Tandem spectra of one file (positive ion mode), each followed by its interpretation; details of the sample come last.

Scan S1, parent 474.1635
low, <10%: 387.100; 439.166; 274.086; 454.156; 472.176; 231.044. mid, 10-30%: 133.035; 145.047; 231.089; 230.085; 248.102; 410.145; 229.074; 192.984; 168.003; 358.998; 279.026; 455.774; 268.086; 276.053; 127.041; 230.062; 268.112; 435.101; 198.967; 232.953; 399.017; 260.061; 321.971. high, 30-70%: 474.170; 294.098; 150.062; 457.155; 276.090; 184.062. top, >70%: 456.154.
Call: Losses from the precursor: H2O to 456.154. Formula: undetermined. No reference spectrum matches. Eluted at 0.7 min.

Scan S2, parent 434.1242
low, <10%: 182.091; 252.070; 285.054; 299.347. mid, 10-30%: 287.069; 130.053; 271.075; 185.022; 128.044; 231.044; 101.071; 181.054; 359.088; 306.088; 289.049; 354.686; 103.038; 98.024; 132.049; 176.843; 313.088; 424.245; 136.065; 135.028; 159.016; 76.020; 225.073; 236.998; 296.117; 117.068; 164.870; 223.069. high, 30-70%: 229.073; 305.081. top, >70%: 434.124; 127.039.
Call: Losses from the precursor: C5H7NO3 to 305.081, C8H13NO5 to 231.044. Small ions: 101.071 C4H9N2O+, 98.024 C4H4NO2+. Formula: undetermined. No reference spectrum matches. Eluted at 2.7 min.

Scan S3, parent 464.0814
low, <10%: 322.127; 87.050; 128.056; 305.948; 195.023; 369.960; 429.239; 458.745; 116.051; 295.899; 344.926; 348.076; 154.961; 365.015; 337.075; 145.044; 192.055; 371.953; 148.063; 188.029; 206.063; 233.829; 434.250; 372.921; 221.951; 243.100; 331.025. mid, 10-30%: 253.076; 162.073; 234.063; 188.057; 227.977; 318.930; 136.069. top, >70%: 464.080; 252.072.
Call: Likely N(6)-(1,2-dicarboxyethyl)-AMP, O=C(O)CC(Nc1ncnc2c1ncn2C1OC(COP(=O)(O)O)C(O)C1O)C(=O)O (C14H18N5O11P, [M+H]+). Class: Purine nucleotides. Eluted at 1.7 min.
Ranked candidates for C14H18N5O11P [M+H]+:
- N(6)-(1,2-dicarboxyethyl)-AMP, O=C(O)CC(Nc1ncnc2c1ncn2C1OC(COP(=O)(O)O)C(O)C1O)C(=O)O 82%
- something else 18%
Fragment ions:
- 188.057 = C8H6N5O+
- 192.055 = C5H11N3O3P+
- 234.063 = C9H8N5O3+
- 464.080 = C14H19N5O11P+ precursor

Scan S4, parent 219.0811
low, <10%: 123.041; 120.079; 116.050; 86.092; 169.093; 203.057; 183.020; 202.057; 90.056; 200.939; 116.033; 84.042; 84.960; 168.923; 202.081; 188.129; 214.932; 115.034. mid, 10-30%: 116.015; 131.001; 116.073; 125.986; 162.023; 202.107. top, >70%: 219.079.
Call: Small ions: 90.056 C3H8NO2+. Formula: undetermined. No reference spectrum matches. Eluted at 1.7 min.

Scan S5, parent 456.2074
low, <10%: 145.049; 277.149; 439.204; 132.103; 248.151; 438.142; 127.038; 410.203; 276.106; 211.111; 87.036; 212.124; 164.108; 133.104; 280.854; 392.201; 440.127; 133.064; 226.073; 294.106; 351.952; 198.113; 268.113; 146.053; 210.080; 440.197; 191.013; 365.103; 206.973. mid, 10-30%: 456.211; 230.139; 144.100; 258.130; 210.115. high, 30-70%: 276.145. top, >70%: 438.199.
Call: Ion formula probably C18H34NO12+. The call may need more than this one scan. Eluted at 0.4 min.
Fragment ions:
- 145.049 = C6H9O4+
- 230.139 = C11H20NO4+
- 248.151 = C11H22NO5+
- 276.145 = C12H22NO6+
- 410.203 = C17H32NO10+ (loss of CH2O2)
- 438.199 = C18H32NO11+ (loss of H2O)
- 456.211 = C18H34NO12+ precursor

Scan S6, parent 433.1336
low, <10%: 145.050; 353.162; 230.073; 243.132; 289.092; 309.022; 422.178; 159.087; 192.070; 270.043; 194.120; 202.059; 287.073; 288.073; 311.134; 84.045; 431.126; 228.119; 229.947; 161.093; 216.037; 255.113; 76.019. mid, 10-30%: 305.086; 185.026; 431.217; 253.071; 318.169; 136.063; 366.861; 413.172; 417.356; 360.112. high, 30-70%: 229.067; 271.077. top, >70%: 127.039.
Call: The ion is C18H25O12+. A better scan would help confirm this. Eluted at 2.7 min.

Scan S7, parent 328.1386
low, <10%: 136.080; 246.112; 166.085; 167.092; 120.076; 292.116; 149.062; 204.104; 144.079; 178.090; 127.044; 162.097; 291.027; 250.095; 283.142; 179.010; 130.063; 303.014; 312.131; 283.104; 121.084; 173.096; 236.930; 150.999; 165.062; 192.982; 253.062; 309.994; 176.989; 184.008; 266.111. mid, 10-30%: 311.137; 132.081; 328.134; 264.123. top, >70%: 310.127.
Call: Ion formula probably C15H22NO7+. Eluted at 1.5 min.

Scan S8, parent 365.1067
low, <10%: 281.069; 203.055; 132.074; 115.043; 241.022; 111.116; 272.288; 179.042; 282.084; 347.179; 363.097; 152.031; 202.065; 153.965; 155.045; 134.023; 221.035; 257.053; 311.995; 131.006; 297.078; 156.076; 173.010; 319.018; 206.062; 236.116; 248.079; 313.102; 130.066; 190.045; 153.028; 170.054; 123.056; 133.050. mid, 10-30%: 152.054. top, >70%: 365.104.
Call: Losses from the precursor: C6H10O5 to 203.055. Small ions: 155.045 C6H7N2O3+, 130.066 C9H8N+, 123.056 C6H7N2O+. Formula: undetermined. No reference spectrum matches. Eluted at 0.4 min.

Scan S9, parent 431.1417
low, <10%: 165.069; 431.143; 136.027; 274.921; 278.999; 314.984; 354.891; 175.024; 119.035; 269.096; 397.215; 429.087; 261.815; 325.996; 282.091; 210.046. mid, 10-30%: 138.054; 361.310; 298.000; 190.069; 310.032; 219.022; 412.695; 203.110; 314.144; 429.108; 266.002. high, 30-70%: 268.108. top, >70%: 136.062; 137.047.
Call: Formula: undetermined. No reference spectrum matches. Eluted at 1.5 min.

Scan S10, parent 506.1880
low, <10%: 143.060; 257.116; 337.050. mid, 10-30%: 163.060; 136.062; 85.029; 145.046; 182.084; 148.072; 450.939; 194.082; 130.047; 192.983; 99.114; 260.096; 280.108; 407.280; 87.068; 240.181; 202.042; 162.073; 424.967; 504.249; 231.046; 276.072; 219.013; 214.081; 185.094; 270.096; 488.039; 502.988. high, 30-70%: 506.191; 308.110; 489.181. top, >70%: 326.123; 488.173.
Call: Losses from the precursor: C6H12O6 to 326.123, C12H20O10 to 182.084. Small ions: 85.029 C4H5O2+. Formula: undetermined. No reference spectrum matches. Eluted at 0.9 min.

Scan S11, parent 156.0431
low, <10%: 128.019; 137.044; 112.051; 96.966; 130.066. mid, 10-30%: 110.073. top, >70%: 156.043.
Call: Formula: undetermined. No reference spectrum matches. Eluted at 0.3 min.

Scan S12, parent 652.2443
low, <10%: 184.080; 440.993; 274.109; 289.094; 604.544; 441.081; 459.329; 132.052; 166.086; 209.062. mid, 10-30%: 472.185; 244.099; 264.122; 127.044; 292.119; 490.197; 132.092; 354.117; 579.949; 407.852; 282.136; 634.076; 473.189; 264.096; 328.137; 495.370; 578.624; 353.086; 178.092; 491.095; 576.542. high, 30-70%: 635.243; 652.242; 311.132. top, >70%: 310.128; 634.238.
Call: C27H42NO17+; most likely C27H41NO17 as [M+H]+. No structure assigned. A better scan would help confirm this. Eluted at 2.4 min.
Fragment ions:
- 166.086 = C9H12NO2+
- 274.109 = C15H16NO4+
- 289.094 = C12H17O8+
- 292.119 = C15H18NO5+
- 310.128 = C15H20NO6+
- 634.238 = C27H40NO16+ (loss of H2O)
- 635.243 = C27H41NO16+•
- 652.242 = C27H42NO17+ precursor

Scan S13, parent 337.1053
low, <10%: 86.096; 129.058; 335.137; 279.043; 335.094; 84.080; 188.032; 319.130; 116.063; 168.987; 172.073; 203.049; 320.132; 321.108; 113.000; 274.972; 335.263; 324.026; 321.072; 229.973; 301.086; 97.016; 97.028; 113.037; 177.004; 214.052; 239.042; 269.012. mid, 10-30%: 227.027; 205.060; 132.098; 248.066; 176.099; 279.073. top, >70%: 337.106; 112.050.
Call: Small ions: 112.050 C4H6N3O+, 86.096 C5H12N+, 84.080 C5H10N+. Formula: undetermined. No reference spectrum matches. Eluted at 0.6 min.

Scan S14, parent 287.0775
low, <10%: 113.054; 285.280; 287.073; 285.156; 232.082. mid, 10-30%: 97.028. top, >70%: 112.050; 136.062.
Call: Small ions: 136.062 C5H6N5+, 112.050 C4H6N3O+. Formula: undetermined. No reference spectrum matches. Eluted at 2.5 min.

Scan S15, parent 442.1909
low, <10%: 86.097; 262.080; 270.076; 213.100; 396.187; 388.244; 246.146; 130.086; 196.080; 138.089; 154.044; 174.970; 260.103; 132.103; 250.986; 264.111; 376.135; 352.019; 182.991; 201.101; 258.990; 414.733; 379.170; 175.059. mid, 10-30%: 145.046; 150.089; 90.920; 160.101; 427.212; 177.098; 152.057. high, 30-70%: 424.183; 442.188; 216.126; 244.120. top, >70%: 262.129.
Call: C17H32NO12+; most likely C17H31NO12 as [M+H]+. No structure assigned. A better scan would help confirm this. Eluted at 0.5 min.
Fragment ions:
- 86.097 = C5H12N+
- 130.086 = C6H12NO2+
- 262.129 = C11H20NO6+
- 396.187 = C16H30NO10+ (loss of CH2O2)
- 424.183 = C17H30NO11+ (loss of H2O)
- 442.188 = C17H32NO12+ precursor

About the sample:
Source: Mus musculus
MS platform: Bruker impact HD (Q-TOF)
Material: fetal liver
Time: embryonic day 17.5
Title: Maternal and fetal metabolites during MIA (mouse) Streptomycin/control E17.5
